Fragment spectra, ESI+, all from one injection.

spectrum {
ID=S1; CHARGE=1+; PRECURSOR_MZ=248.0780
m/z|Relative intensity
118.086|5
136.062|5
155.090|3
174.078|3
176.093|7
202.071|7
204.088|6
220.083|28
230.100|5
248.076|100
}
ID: Tentative formulas, best first: C10H10N5O3+ 0.91. Top candidate: [M+H]+ of C10H9N5O3. Under C10H10N5O3+: fragment formulas: 220.083 C9H10N5O2+, 204.088 C9H10N5O+, 176.093 C8H10N5+, 174.078 C8H8N5+, 136.062 C5H6N5+. Mass differences fit CO to 220.083, CO2 to 204.088, C2H2O3 to 174.078. tR 0.9 min.

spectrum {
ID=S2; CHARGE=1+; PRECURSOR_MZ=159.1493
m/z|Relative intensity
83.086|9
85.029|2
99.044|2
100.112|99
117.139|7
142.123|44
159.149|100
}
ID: Likely N-(6-aminohexyl)acetamide, CC(=O)NCCCCCCN (C8H18N2O, [M+H]+). tR 0.9 min.
Possible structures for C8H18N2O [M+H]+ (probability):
N-(6-aminohexyl)acetamide, CC(=O)NCCCCCCN (74%)
none of these (26%)
Assigned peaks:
159.149 C8H19N2O+ (precursor)
142.123 C8H16NO+ loss of NH3
117.139 C6H17N2+ loss of C2H2O
100.112 C6H14N+ (piece *CCCCCCN)
83.086 C6H11+ loss of C2H8N2O

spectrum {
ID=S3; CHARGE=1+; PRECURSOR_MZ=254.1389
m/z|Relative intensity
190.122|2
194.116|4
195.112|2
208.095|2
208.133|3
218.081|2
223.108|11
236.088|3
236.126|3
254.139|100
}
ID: Ion formula C13H20NO4+; adduct and structure open. This ion alone may not settle the call. tR 1.0 min.

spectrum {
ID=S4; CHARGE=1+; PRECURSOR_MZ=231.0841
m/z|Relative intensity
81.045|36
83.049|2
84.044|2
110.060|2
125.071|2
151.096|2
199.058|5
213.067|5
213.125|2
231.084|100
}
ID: Best ion formula, uncertain: C8H16NaO6+. A better scan would help confirm this. tR 1.0 min.

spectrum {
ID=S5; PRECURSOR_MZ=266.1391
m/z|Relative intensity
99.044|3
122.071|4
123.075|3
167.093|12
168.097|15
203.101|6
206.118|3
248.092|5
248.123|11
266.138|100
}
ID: Best ion formula, uncertain: C14H20NO4+. A better scan would help confirm this. tR 1.0 min.

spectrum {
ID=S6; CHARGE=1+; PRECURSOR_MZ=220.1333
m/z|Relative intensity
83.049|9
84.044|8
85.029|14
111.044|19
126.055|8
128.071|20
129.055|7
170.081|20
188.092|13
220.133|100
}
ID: Likely formula C13H17NO2 ([M+H]+, ion C13H18NO2+). tR 1.1 min.
Assigned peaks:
220.133 C13H18NO2+ (precursor)
128.071 C6H10NO2+ loss of C7H8
126.055 C6H8NO2+ loss of C7H10
111.044 C6H7O2+
85.029 C4H5O2+
84.044 C4H6NO+
83.049 C5H7O+

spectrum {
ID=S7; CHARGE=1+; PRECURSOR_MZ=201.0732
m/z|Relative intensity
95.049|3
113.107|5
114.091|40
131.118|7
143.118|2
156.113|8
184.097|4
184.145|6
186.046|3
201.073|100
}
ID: Best ion formula, uncertain: C7H14NaO5+. The call may need more than this one scan. tR 1.1 min.

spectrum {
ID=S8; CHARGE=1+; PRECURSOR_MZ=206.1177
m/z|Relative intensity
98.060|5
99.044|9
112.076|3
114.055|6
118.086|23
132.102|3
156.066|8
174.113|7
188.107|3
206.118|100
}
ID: Best ion formula, uncertain: C12H16NO2+. tR 1.1 min.
Assigned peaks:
206.118 C12H16NO2+ (precursor)
188.107 C12H14NO+ loss of H2O
118.086 C5H12NO2+ loss of C7H4
114.055 C5H8NO2+ loss of C7H8
112.076 C6H10NO+ loss of C6H6O
99.044 C5H7O2+
98.060 C5H8NO+

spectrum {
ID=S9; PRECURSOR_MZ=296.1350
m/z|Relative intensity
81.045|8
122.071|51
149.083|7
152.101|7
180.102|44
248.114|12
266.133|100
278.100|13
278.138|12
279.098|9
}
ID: Fragments with one fitting formula: 149.083 C7H9N4+, 122.071 C6H8N3+, 81.045 C4H5N2+. tR 1.1 min.

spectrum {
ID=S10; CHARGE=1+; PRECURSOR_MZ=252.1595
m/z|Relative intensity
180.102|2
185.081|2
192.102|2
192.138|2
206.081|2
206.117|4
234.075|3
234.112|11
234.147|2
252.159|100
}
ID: Best ion formula, uncertain: C14H22NO3+. tR 1.2 min.

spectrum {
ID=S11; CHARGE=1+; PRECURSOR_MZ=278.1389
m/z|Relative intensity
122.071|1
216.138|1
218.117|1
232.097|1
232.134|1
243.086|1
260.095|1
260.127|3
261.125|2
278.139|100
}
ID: Likely formula C15H19NO4 ([M+H]+, ion C15H20NO4+). tR 1.2 min.
Assigned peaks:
278.139 C15H20NO4+ (precursor)
232.134 C14H18NO2+ loss of CH2O2
232.097 C13H14NO3+ loss of C2H6O
218.117 C13H16NO2+ loss of C2H4O2
216.138 C14H18NO+ loss of CH2O3

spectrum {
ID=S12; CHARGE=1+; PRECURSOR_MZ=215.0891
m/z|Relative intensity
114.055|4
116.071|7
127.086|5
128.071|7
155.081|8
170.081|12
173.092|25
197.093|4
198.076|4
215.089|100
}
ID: Best ion formula, uncertain: C8H16NaO5+. A better scan would help confirm this. tR 1.2 min.

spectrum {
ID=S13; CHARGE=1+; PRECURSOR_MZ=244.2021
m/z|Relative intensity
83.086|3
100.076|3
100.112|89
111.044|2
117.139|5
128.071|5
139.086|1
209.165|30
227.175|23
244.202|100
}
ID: Tentatively N'-(6-aminohexyl)hexanediamide, NCCCCCCNC(=O)CCCCC(N)=O (C12H25N3O2, [M+H]+). tR 1.2 min.
Possible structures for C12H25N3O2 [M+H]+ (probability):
N'-(6-aminohexyl)hexanediamide, NCCCCCCNC(=O)CCCCC(N)=O (52%)
none of these (48%)
Assigned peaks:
244.202 C12H26N3O2+ (precursor)
227.175 C12H23N2O2+ loss of NH3
209.165 C12H21N2O+ loss of H2O + NH3
128.071 C6H10NO2+
117.139 C6H17N2+
100.112 C6H14N+

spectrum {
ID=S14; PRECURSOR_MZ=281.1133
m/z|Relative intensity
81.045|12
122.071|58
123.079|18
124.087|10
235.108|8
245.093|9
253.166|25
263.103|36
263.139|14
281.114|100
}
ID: Ion formula C13H17N2O5+; adduct and structure open. A better scan would help confirm this. tR 1.2 min.

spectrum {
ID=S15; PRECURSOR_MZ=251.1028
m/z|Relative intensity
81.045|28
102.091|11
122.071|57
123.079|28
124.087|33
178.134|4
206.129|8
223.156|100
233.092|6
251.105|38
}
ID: Ion formula C12H15N2O4+; adduct and structure open. A better scan would help confirm this. tR 1.3 min.

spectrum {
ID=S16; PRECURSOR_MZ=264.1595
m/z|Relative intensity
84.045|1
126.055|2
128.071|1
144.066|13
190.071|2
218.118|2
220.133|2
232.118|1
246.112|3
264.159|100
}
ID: Best ion formula, uncertain: C15H22NO3+. tR 1.4 min.
Assigned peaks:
264.159 C15H22NO3+ (precursor)
220.133 C13H18NO2+ loss of C2H4O
218.118 C13H16NO2+ loss of C2H6O
144.066 C6H10NO3+
128.071 C6H10NO2+
126.055 C6H8NO2+
84.045 C4H6NO+

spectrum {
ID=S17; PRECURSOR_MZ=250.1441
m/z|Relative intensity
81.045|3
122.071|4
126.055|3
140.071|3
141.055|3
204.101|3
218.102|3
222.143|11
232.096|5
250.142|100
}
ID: Fragments with one fitting formula: 141.055 C7H9O3+, 140.071 C7H10NO2+, 126.055 C6H8NO2+. tR 1.4 min.

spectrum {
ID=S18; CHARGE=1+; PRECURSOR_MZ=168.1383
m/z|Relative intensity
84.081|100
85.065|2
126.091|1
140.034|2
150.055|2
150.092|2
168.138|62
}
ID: Likely formula C10H17NO ([M+H]+, ion C10H18NO+). tR 1.4 min.
Possible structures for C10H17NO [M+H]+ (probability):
3-methyl-N-pent-4-ynylbutanamide, C#CCCCNC(=O)CC(C)C (5%)
N-pent-4-ynylpentanamide, C#CCCCNC(=O)CCCC (5%)
none of these (90%)
Assigned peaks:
168.138 C10H18NO+ (precursor)
84.081 C5H10N+ loss of C5H8O

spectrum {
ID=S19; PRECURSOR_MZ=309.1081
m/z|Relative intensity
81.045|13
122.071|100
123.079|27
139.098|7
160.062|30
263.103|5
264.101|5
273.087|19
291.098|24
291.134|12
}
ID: Mass differences fit H2O to 291.098, 2 H2O to 273.087. Fragments with one fitting formula: 160.062 C7H6N5+, 139.098 C6H11N4+, 122.071 C6H8N3+, 81.045 C4H5N2+. tR 1.4 min.

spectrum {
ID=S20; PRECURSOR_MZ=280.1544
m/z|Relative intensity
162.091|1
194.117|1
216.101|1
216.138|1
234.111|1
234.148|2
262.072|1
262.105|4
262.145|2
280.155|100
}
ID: Ion formula C15H22NO4+; adduct and structure open. tR 1.5 min.

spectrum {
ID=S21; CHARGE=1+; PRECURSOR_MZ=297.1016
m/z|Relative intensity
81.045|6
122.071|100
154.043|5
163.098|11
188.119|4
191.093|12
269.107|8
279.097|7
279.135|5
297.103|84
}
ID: Likely formula C12H16N4O3S ([M+H]+, ion C12H17N4O3S+). tR 1.5 min.
Assigned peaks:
297.103 C12H17N4O3S+ (precursor)
269.107 C11H17N4O2S+ loss of CO
191.093 C9H11N4O+
163.098 C8H11N4+
154.043 C6H8N3S+
122.071 C6H8N3+
81.045 C4H5N2+

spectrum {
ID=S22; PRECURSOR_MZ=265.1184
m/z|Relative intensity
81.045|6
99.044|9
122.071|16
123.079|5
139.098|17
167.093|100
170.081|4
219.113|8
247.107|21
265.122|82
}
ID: Mass differences fit H2O to 247.107. Fragments with one fitting formula: 139.098 C6H11N4+, 122.071 C6H8N3+, 99.044 C5H7O2+, 81.045 C4H5N2+. tR 1.5 min.

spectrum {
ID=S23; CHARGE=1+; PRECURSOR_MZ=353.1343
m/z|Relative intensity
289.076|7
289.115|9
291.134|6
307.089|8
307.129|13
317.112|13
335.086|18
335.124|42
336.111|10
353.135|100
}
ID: Best ion formula, uncertain: C16H21N2O7+. A better scan would help confirm this. tR 1.6 min.
Assigned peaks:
353.135 C16H21N2O7+ (precursor)
335.124 C16H19N2O6+ loss of H2O
307.129 C15H19N2O5+ loss of CH2O2
291.134 C15H19N2O4+ loss of CH2O3
289.115 C12H19NO7+•

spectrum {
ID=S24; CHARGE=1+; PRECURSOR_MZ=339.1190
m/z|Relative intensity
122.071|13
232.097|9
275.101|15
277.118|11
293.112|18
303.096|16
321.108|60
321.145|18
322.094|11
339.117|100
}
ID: Likely formula C15H18N2O7 ([M+H]+, ion C15H19N2O7+). tR 1.6 min.
Assigned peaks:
339.117 C15H19N2O7+ (precursor)
321.108 C15H17N2O6+ loss of H2O
277.118 C14H17N2O4+ loss of CH2O3
275.101 C11H17NO7+•
232.097 C13H14NO3+

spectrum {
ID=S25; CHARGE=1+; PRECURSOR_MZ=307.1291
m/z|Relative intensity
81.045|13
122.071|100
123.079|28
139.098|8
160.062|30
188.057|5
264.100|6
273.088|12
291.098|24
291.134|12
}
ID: Ion formula C15H19N2O5+; adduct and structure open. A better scan would help confirm this. tR 1.6 min.

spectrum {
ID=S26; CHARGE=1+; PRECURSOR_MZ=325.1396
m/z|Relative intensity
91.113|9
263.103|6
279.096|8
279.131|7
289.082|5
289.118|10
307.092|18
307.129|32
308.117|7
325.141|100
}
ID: Likely formula C15H20N2O6 ([M+H]+, ion C15H21N2O6+). tR 1.7 min.
Assigned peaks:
325.141 C15H21N2O6+ (precursor)
307.129 C15H19N2O5+ loss of H2O
289.118 C15H17N2O4+ loss of 2 H2O
263.103 C13H15N2O4+ loss of C2H6O2

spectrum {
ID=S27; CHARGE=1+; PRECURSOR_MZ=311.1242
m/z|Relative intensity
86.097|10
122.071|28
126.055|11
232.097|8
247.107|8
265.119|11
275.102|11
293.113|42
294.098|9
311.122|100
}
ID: Likely formula C14H18N2O6 ([M+H]+, ion C14H19N2O6+). Class: Carboxylic acids and derivatives. tR 1.7 min.
Assigned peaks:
311.122 C14H19N2O6+ (precursor)
294.098 C14H16NO6+ loss of NH3
293.113 C14H17N2O5+ loss of H2O
265.119 C13H17N2O4+ loss of CH2O2
247.107 C13H15N2O3+ loss of CH2O2 + H2O
232.097 C13H14NO3+ loss of CH5NO3
126.055 C6H8NO2+
86.097 C5H12N+

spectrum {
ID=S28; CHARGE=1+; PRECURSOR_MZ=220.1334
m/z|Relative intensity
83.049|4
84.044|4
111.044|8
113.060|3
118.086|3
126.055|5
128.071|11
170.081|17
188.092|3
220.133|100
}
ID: Likely formula C13H17NO2 ([M+H]+, ion C13H18NO2+). tR 1.7 min.
Assigned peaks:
220.133 C13H18NO2+ (precursor)
128.071 C6H10NO2+ loss of C7H8
126.055 C6H8NO2+ loss of C7H10
118.086 C5H12NO2+
113.060 C6H9O2+
111.044 C6H7O2+
84.044 C4H6NO+
83.049 C5H7O+

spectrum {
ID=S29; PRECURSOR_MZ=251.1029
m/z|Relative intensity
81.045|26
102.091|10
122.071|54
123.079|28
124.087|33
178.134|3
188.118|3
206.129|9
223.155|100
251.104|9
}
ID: Ion formula C12H15N2O4+; adduct and structure open. A better scan would help confirm this. tR 1.8 min.

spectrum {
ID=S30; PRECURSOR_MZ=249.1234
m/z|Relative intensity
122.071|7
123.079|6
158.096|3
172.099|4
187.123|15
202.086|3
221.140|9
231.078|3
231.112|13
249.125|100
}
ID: Likely formula C13H16N2O3 ([M+H]+, ion C13H17N2O3+). tR 1.8 min.
Assigned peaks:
249.125 C13H17N2O3+ (precursor)
231.112 C13H15N2O2+ loss of H2O
202.086 C12H12NO2+ loss of CH5NO
187.123 C12H15N2+ loss of CH2O3
172.099 C11H12N2+•
158.096 C11H12N+ loss of C2H5NO3

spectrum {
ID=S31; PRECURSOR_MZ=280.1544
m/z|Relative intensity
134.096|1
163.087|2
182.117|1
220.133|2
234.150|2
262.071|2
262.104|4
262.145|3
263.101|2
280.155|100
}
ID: Ion formula C15H22NO4+; adduct and structure open. tR 1.8 min.
Assigned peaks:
280.155 C15H22NO4+ (precursor)
262.145 C15H20NO3+ loss of H2O
234.150 C14H20NO2+ loss of CH2O2
220.133 C13H18NO2+ loss of C2H4O2
182.117 C10H16NO2+ loss of C5H6O2
134.096 C9H12N+

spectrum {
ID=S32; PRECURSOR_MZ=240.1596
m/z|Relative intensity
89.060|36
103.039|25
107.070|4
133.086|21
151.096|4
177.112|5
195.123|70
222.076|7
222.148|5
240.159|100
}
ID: Ion formula C13H22NO3+; adduct and structure open. A better scan would help confirm this. tR 1.8 min.
Assigned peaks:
240.159 C13H22NO3+ (precursor)
222.148 C13H20NO2+ loss of H2O
107.070 C4H11O3+
103.039 C4H7O3+

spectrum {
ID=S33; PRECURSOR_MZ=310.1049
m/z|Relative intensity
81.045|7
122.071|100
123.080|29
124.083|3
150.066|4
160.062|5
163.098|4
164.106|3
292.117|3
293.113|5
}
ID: Tentative formulas, best first: C14H12N7O2+ 0.10. Fragments with one fitting formula: 122.071 C6H8N3+, 81.045 C4H5N2+. tR 1.8 min.

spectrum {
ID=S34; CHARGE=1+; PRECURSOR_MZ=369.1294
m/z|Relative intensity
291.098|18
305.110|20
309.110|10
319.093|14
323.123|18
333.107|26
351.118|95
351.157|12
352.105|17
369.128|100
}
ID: Likely formula C16H20N2O8 ([M+H]+, ion C16H21N2O8+). A better scan would help confirm this. tR 1.9 min.
Assigned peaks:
369.128 C16H21N2O8+ (precursor)
351.118 C16H19N2O7+ loss of H2O
323.123 C15H19N2O6+ loss of CH2O2
319.093 C15H15N2O6+ loss of CH6O2
291.098 C14H15N2O5+ loss of C2H6O3

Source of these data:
Source given for the study: environmental samples
MS platform: Q Exactive
Setting: dark incubation experiment
Extract: PPL solid-phase extraction, methanol eluate
Material: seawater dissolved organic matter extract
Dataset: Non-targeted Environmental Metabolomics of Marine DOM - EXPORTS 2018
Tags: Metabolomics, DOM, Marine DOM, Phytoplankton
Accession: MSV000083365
